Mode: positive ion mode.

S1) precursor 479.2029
Trace (up to 10%): 58.9350	104.9384	154.0505 [C7H8NO3+]	164.0344 [C8H6NO3+]	303.3282	409.4264
Minor (10 to 30%): 191.0826 [C10H11N2O2+]
Major (30 to 70%): 237.0874 [C11H13N2O4+]
Dominant (over 70%): 136.0394 [C7H6NO2+]
ID: Tentatively CCCCC1C(=O)OC(C)C(NC(=O)c2cccc(NC=O)c2O)C(=O)OC(C)C1OC(C)=O or a related isomer (C23H30N2O9, [M+H]+). Class: Benzene and substituted derivatives. Elutes at 586 s.
Ranked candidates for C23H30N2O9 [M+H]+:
26% CCCCC1C(=O)OC(C)C(NC(=O)c2cccc(NC=O)c2O)C(=O)OC(C)C1OC(C)=O
13% CCCC(=O)OC1C(C)OC(=O)C(NC(=O)c2cccc(NC=O)c2O)C(C)OC(=O)C1CC
9% Antimycin A6a, CCC1C(=O)OC(C)C(NC(=O)c2cccc(NC=O)c2O)C(=O)OC(C)C1OC(=O)C(C)C
8% CC(C)CC(=O)OC1C(C)OC(=O)C(NC(=O)c2cccc(NC=O)c2O)C(C)OC(=O)C1C
4% CCC1C(=O)OC(C)C(NC(=O)c2cccc(NC=O)c2O)C(=O)OC(C)C1CCCC(=O)O
40% none of these

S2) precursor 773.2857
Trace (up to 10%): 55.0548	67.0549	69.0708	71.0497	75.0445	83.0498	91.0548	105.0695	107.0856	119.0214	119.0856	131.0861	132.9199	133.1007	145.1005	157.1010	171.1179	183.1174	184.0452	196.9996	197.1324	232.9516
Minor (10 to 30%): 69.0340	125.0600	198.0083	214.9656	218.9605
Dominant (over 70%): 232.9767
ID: Small ions: 131.0861 C10H11+, 125.0600 C7H9O2+, 119.0856 C9H11+, 107.0856 C8H11+, 91.0548 C7H7+, 75.0445 C3H7O2+, 71.0497 C4H7O+, 69.0340 C4H5O+. Formula: undetermined. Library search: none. Elutes at 589 s.

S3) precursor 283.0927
Trace (up to 10%): 55.0550 [C4H7+]	57.0706 [C4H9+]	67.0549 [C5H7+]	69.0704 [C5H9+]	81.0702 [C6H9+]	154.0499 [C7H8NO3+ (C5H7NO3 lost)]	165.8397	171.0359	174.0028 [C5H4NO6+ (C7H11N lost)]	208.8847
Minor (10 to 30%): 268.9784
Dominant (over 70%): 136.0395 [C7H6NO2+ (C5H9NO4 lost)]
ID: Ion C12H15N2O6+, likely [M+H]+ of C12H14N2O6; structure open. Elutes at 582 s.

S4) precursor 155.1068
Trace (up to 10%): 57.0342 [C3H5O+ (C6H10O lost)]	57.0706	65.0393	79.0548	81.0339	83.0495	83.0861	85.0288	85.0653	90.9482	95.0857	99.0445 [C5H7O2+ (C4H8 lost)]	101.0601 [C5H9O2+ (C4H6 lost)]	107.0859	113.0601	113.9639	131.9741	137.0963	155.1067 [precursor]
Minor (10 to 30%): 59.0498 [C3H7O+ (C6H8O lost)]	71.0498 [C4H7O+ (C5H8O lost)]	72.9378	81.0705 [C6H9+ (C3H6O2 lost)]	95.0496 [C6H7O+ (C3H8O lost)]
Major (30 to 70%): 55.0549 [C4H7+ (C5H8O2 lost)]	69.0705 [C5H9+ (C4H6O2 lost)]
Dominant (over 70%): 67.0549 [C5H7+ (C4H8O2 lost)]	109.1015 [C8H13+ (CH2O2 lost)]
ID: Ion C9H15O2+, likely [M+H]+ of C9H14O2; structure open. Elutes at 596 s.

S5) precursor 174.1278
Trace (up to 10%): 56.9356	57.0706 [C4H9+ (C8H7N lost)]	63.0497	73.0363	106.0658 [C7H8N+ (C5H8 lost)]	117.0583	130.0654 [C9H8N+ (C3H8 lost)]	131.0735	146.0798	147.9626	169.0359
Minor (10 to 30%): 55.9353	144.0810 [C10H10N+ (C2H6 lost)]	145.0890 [C10H11N+•]	158.0965 [C11H12N+ (CH4 lost)]
Major (30 to 70%): 118.0655 [C8H8N+ (C4H8 lost)]	159.1042 [C11H13N+•]
Dominant (over 70%): 132.0809 [C9H10N+ (C3H6 lost)]	174.1280 [precursor]
ID: Likely 2,2,4-Trimethyl-1,2-dihydroquinoline, CC1=CC(C)(C)Nc2ccccc21 or a close isomer (C12H15N, [M+H]+). Class: Quinolines and derivatives. Elutes at 575 s.
Ranked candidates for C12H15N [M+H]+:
47% 2,2,4-Trimethyl-1,2-dihydroquinoline, CC1=CC(C)(C)Nc2ccccc21
53% none of these

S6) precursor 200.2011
Trace (up to 10%): 55.0549 [C4H7+ (C8H19NO lost)]	67.0549 [C5H7+ (C7H19NO lost)]	69.0705 [C5H9+ (C7H17NO lost)]	71.0497 [C4H7O+ (C8H19N lost)]	72.0450 [C3H6NO+ (C9H20 lost)]	72.9378	74.0607 [C3H8NO+ (C9H18 lost)]	74.0970 [C4H12N+ (C8H14O lost)]	81.0704 [C6H9+ (C6H17NO lost)]	83.0862 [C6H11+ (C6H15NO lost)]	85.1018 [C6H13+ (C6H13NO lost)]	88.9690	90.9482	95.0858 [C7H11+ (C5H15NO lost)]	100.0762 [C5H10NO+ (C7H16 lost)]	107.9507	130.1227 [C7H16NO+ (C5H10 lost)]	135.9455	146.9614	153.9561
Minor (10 to 30%): 55.9351	71.0862 [C5H11+ (C7H15NO lost)]	102.0918 [C5H12NO+ (C7H14 lost)]	116.1074 [C6H14NO+ (C6H12 lost)]	128.9510
Major (30 to 70%): 57.0706 [C4H9+ (C8H17NO lost)]	88.0762 [C4H10NO+ (C8H16 lost)]
Dominant (over 70%): 200.2010 [precursor]
ID: Likely Dodecanamide, CCCCCCCCCCCC(N)=O or a close isomer (C12H25NO, [M+H]+). Class: Fatty Acyls. Elutes at 582 s.
Ranked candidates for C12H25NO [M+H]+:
73% Dodecanamide, CCCCCCCCCCCC(N)=O
27% none of these

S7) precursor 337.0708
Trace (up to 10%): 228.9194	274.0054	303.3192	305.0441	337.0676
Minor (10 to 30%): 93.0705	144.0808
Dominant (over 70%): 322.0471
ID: Small ions: 144.0808 C10H10N+, 93.0705 C7H9+. Formula: undetermined. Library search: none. Elutes at 583 s.

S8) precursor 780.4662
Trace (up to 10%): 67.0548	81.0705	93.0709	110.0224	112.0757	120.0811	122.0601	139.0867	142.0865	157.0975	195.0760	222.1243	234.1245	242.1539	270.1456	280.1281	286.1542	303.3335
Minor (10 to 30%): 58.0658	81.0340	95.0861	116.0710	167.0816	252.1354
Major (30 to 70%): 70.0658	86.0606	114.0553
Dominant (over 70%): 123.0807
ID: Small ions: 167.0816 C8H11N2O2+, 123.0807 C8H11O+, 122.0601 C7H8NO+, 116.0710 C5H10NO2+, 114.0553 C5H8NO2+, 95.0861 C7H11+, 86.0606 C4H8NO+, 81.0340 C5H5O+. Formula: undetermined. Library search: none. Elutes at 572 s.

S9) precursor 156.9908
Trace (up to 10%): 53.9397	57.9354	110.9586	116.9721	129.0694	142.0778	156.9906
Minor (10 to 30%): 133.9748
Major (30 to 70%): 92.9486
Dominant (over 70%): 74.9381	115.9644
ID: Reads as inorganic or metal-containing ion. Elutes at 586 s.

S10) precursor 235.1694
Trace (up to 10%): 59.9746	69.0708 [C5H9+ (C10H14O2 lost)]	83.0861 [C6H11+ (C9H12O2 lost)]	87.1147	93.0704 [C7H9+ (C8H14O2 lost)]	107.0861 [C8H11+ (C7H12O2 lost)]	135.9305	224.2487	224.2703	227.8606	232.7554
Minor (10 to 30%): 67.0550 [C5H7+ (C10H16O2 lost)]	81.0705 [C6H9+ (C9H14O2 lost)]	95.0859 [C7H11+ (C8H12O2 lost)]	109.1018 [C8H13+ (C7H10O2 lost)]	119.0858 [C9H11+ (C6H12O2 lost)]	121.1016 [C9H13+ (C6H10O2 lost)]	133.1021 [C10H13+ (C5H10O2 lost)]	137.0961 [C9H13O+ (C6H10O lost)]	235.1700 [precursor]
Major (30 to 70%): 57.0705 [C4H9+ (C11H14O2 lost)]
Dominant (over 70%): 179.1068 [C11H15O2+ (C4H8 lost)]
ID: Likely 3,5-Ditert-butyl-4-hydroxybenzaldehyde, CC(C)(C)c1cc(C=O)cc(C(C)(C)C)c1O or a close isomer (C15H22O2, [M+H]+). Elutes at 571 s.
Ranked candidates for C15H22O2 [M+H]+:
38% 3,5-Ditert-butyl-4-hydroxybenzaldehyde, CC(C)(C)c1cc(C=O)cc(C(C)(C)C)c1O
9% 3,5-Di-tert-butylsalicylaldehyde, CC(C)(C)c1cc(C=O)c(O)c(C(C)(C)C)c1
53% none of these

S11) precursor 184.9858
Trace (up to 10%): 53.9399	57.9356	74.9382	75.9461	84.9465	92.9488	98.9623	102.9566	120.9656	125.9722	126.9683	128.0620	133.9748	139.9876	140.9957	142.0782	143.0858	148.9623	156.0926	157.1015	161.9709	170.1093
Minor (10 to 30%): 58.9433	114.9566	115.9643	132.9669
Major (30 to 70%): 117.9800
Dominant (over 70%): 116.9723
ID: Reads as inorganic or metal-containing ion. Elutes at 577 s.

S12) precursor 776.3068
Trace (up to 10%): 79.0547 [C6H7+]	95.0497 [C6H7O+]	105.0701 [C8H9+]	118.0652 [C8H8N+]	119.0494 [C8H7O+]	129.0703	131.0857	143.0859	155.0852	159.0809 [C11H11O+]	167.0854	169.1017	178.0780	179.0855 [C14H11+]	181.1012	192.0930	193.1012 [C15H13+]	195.0803	205.1010 [C16H13+]	206.1090	209.0956	222.1034	230.1094	233.0952	237.1272
Minor (10 to 30%): 91.0548 [C7H7+]	122.0603 [C7H8NO+]
Dominant (over 70%): 105.0338 [C7H5O+]
ID: Tentative composition C45H46NO11+. Elutes at 566 s.
Ranked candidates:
9% CC(=O)OC1C2=C(C)C(OC(=O)C(O)C(NC(=O)c3ccccc3)c3ccccc3)CC(O)(C(OC(=O)c3ccccc3)c3ccccc3C1OC(C)=O)C2(C)C as [M+H]+
6% C=C1C2=CC(=O)C3(C)C(O)CC4OCC4(OC(C)=O)C3C(OC(=O)c3ccccc3)C(O)(CC1OC(=O)C(O)C(NC(=O)c1ccccc1)c1ccccc1)C2(C)C as [M+H-H2O]+
85% none of these

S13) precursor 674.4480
Trace (up to 10%): 55.0549 [C4H7+]	83.0496 [C5H7O+]	99.0808 [C6H11O+]
Minor (10 to 30%): 67.0549 [C5H7+]	69.0341 [C4H5O+]	69.0704 [C5H9+]	81.0704 [C6H9+]	93.0704 [C7H9+]	97.0652 [C6H9O+]	105.0704 [C8H9+]	109.0651 [C7H9O+]	109.1017 [C8H13+]	111.0805 [C7H11O+]	119.0856 [C9H11+]	121.0650 [C8H9O+]	121.1015 [C9H13+]	133.1017 [C10H13+]	135.0807 [C9H11O+]	137.0960 [C9H13O+]	163.1123 [C11H15O+]	165.1280 [C11H17O+]	167.1066 [C10H15O2+]	303.3286
Major (30 to 70%): 95.0861 [C7H11+]	107.0861 [C8H11+]	123.0809 [C8H11O+]
Dominant (over 70%): 125.0963 [C8H13O+]	149.0963 [C10H13O+]
ID: Tentatively Monensin B, COC(C(C)C(=O)O)C(C)C1OC2(CCC(C)(C3CCC(C)(C4OC(C5OC(O)(CO)C(C)CC5C)CC4C)O3)O2)CC(O)C1C or a related isomer (C35H60O11, [M+NH4]+). Class: Fatty Acyls. Elutes at 580 s.

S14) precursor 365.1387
Trace (up to 10%): 81.0703 [C6H9+]	105.0701 [C8H9+]	181.0585	210.0661	285.9142	303.3090	303.3415	305.0812 [C19H13O4+ (C3H8O lost)]	306.3050
Minor (10 to 30%): 187.0389 [C11H7O3+ (C11H14O2 lost)]	213.0542 [C13H9O3+ (C9H12O2 lost)]	303.1013 [C20H15O3+ (C2H6O2 lost)]	317.0814 [C20H13O4+ (C2H8O lost)]	319.0954	321.1112	331.0964 [C21H15O4+ (CH6O lost)]	347.1261	350.1143
Major (30 to 70%): 216.9675	335.0916 [C20H15O5+ (C2H6 lost)]	365.1385 [precursor]
Dominant (over 70%): 349.1071 [C21H17O5+ (CH4 lost)]
ID: Tentatively COc1ccc(-c2coc3c4c(ccc3c2=O)OC(C)(C)C=C4)cc1OC or a related isomer (C22H20O5, [M+H]+). Class: Isoflavonoids. Elutes at 593 s.
Ranked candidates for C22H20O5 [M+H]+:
26% COc1ccc(-c2coc3c4c(ccc3c2=O)OC(C)(C)C=C4)cc1OC
5% COc1ccc(-c2cc(=O)c3ccc4c(c3o2)C=CC(C)(C)O4)cc1OC
4% COc1cccc(-c2cc(=O)c3ccc4c(c3o2)C=CC(C)(C)O4)c1OC
65% none of these

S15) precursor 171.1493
Trace (up to 10%): 53.9399	71.9300	72.9376	89.9404	92.0499	93.0585	94.0606	107.9508	121.9499	125.9615	126.9552	129.9520	130.9669	144.9659	147.9633	148.9772	156.0936	171.1493 [precursor]
Minor (10 to 30%): 55.0550 [C4H7+ (C5H12N2O lost)]
Major (30 to 70%): 83.0861 [C6H11+ (C3H8N2O lost)]	89.0715 [C3H9N2O+ (C6H10 lost)]
Dominant (over 70%): 72.0451 [C3H6NO+ (C6H13N lost)]
ID: Ion C9H19N2O+, likely [M+H]+ of C9H18N2O; structure open. Elutes at 572 s.
Ranked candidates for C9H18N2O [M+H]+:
15% 3-Cyclohexyl-1,1-dimethylurea, CN(C)C(=O)NC1CCCCC1
85% none of these

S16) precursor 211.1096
Trace (up to 10%): 71.0498 [C4H7O+ (C4H13O3P lost)]	71.0862 [C5H11+ (C3H9O4P lost)]	105.0701 [C8H9+ (H11O4P lost)]	109.1019 [C8H13+ (H7O4P lost)]	111.0443	141.0705	142.0611	169.2110
Minor (10 to 30%): 57.0706 [C4H9+ (C4H11O4P lost)]	67.0550 [C5H7+ (C3H13O4P lost)]	69.0705 [C5H9+ (C3H11O4P lost)]	81.0705 [C6H9+ (C2H11O4P lost)]	95.0862 [C7H11+ (CH9O4P lost)]	119.9573	123.0806 [C8H11O+ (H9O3P lost)]	153.0912
Dominant (over 70%): 98.9847 [H4O4P+ (C8H16 lost)]
ID: Tentative composition C8H20O4P+. Elutes at 593 s.

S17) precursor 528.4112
Trace (up to 10%): 50.9457	55.0546 [C4H7+]	73.0654 [C4H9O+]	83.0861 [C6H11+]	87.0447 [C4H7O2+]	133.0861 [C6H13O3+]	138.8171	218.0824	303.3206
Minor (10 to 30%): 218.1068
Major (30 to 70%): 57.0706 [C4H9+]	71.0861 [C5H11+]	85.1018 [C6H13+]
Dominant (over 70%): 89.0603 [C4H9O2+]
ID: Tentatively CCCCCCCCCCOCCOCCOCCOCCOCCOCCOCCOCCO or a related isomer (C26H54O9, [M+NH4]+). Class: Organooxygen compounds. Elutes at 594 s.
Ranked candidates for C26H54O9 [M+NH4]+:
68% CCCCCCCCCCOCCOCCOCCOCCOCCOCCOCCOCCO
32% none of these

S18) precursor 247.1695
Trace (up to 10%): 81.0705 [C6H9+ (C10H14O2 lost)]	83.0609	91.0548 [C7H7+ (C9H16O2 lost)]	95.0859 [C7H11+ (C9H12O2 lost)]	105.0705 [C8H9+ (C8H14O2 lost)]	109.0650 [C7H9O+ (C9H14O lost)]	123.0802 [C8H11O+ (C8H12O lost)]	136.0394	148.0868	163.1109	187.1474	247.1678 [precursor]
Minor (10 to 30%): 55.0548 [C4H7+ (C12H16O2 lost)]	69.0706 [C5H9+ (C11H14O2 lost)]	93.0702 [C7H9+ (C9H14O2 lost)]	95.0494 [C6H7O+ (C10H16O lost)]	107.0859 [C8H11+ (C8H12O2 lost)]	119.0857 [C9H11+ (C7H12O2 lost)]	121.1010 [C9H13+ (C7H10O2 lost)]	131.0858 [C10H11+ (C6H12O2 lost)]	135.0806 [C9H11O+ (C7H12O lost)]	135.1168 [C10H15+ (C6H8O2 lost)]	145.1012 [C11H13+ (C5H10O2 lost)]	149.0958 [C10H13O+ (C6H10O lost)]	159.0798 [C11H11O+ (C5H12O lost)]	165.0906 [C10H13O2+ (C6H10 lost)]	177.0909 [C11H13O2+ (C5H10 lost)]
Dominant (over 70%): 124.0872
ID: Tentative composition C16H23O2+. Elutes at 595 s.

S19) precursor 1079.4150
Trace (up to 10%): 79.0548 [C6H7+]	99.0448 [C5H7O2+]	108.0891	125.0595 [C7H9O2+]	151.0372 [C6H8NaO3+]	185.0432 [C6H10NaO5+]	279.1201 [C13H20NaO5+]
Minor (10 to 30%): 83.0500 [C5H7O+]	85.0290 [C4H5O2+]	107.0858 [C8H11+]	109.0260 [C4H6NaO2+]	119.0857 [C9H11+]	127.0369 [C4H8NaO3+]	147.1175 [C11H15+]	153.0523 [C6H10NaO3+]	163.0372 [C7H8NaO3+]	167.0682 [C7H12NaO3+]	234.9736	236.9710	237.9743	271.1144	303.3312	505.2419
Major (30 to 70%): 165.0527 [C7H10NaO3+]	169.0473 [C6H10NaO4+]	183.0627 [C7H12NaO4+]	201.0734 [C7H14NaO5+]
Dominant (over 70%): 325.1263 [C14H22NaO7+]
ID: Ion C52H74Cl2NaO18+, likely [M+Na]+ of C52H74Cl2O18; structure open. Elutes at 589 s.
Ranked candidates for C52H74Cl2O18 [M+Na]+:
30% Fidaxomicin, CCc1c(Cl)c(O)c(Cl)c(O)c1C(=O)OC1C(C)OC(OCC2=CC=CCC(O)C(C)=CC(CC)C(OC3OC(C)(C)C(OC(=O)C(C)C)C(O)C3O)C(C)=CC(C)=CCC(C(C)O)OC2=O)C(OC)C1O
4% Lipiarmycin B3, CCc1c(Cl)c(O)c(Cl)c(O)c1C(=O)OC1C(C)OC(OCC2=CC=CCC(O)C(C)=CC(CC)C(OC3OC(C)(C)C(O)C(O)C3OC(=O)C(C)C)C(C)=CC(C)=CCC(C(C)O)OC2=O)C(OC)C1O
4% CCc1c(Cl)c(O)c(Cl)c(O)c1C(=O)OC1C(C)OC(OCC2=CC=CCC(O)C(C)=CC(CC)C(OC3OC(C)(C)C(O)C(OC(=O)C(C)C)C3O)C(C)=CC(C)=CCC(C(C)O)OC2=O)C(OC)C1O
62% none of these

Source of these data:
Acquired on: Q Exactive HF
Preparation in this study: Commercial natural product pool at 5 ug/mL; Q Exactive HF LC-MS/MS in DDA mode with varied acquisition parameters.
Material: commercial natural products pool
Dose: 5 ug/mL
Method: DDA, NCE 50
Study: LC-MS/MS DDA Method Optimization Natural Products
